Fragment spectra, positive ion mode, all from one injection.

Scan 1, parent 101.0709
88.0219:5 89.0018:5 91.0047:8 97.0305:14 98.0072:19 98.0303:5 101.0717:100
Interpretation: Tentative composition C4H9N2O+. A better scan would help confirm this. RT = 529 s

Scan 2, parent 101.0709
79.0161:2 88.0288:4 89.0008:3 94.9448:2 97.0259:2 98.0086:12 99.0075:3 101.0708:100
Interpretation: Composition C4H9N2O+; not identified further. RT = 532 s

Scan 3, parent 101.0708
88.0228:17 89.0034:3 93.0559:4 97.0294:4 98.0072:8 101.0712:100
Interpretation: C4H9N2O+; most likely C4H8N2O as [M+H]+. No structure assigned. RT = 533 s

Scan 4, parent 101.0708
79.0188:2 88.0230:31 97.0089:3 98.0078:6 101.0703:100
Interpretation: Tentative composition C4H9N2O+. RT = 533 s

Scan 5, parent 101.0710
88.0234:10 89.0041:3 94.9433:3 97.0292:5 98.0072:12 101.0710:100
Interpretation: Tentative composition C4H9N2O+. RT = 535 s

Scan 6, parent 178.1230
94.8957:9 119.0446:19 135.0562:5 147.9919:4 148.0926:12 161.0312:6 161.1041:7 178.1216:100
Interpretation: Composition C11H16NO+; not identified further. A better scan would help confirm this. RT = 535 s

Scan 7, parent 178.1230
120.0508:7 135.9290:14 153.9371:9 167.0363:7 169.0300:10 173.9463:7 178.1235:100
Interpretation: Tentative composition C11H16NO+. A better scan would help confirm this. RT = 537 s

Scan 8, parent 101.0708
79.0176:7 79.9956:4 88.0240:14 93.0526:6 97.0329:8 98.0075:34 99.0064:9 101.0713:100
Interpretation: Composition C4H9N2O+; not identified further. A better scan would help confirm this. RT = 537 s

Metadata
Mass spectrometer: maXis
Run details: run type: blank
Dataset: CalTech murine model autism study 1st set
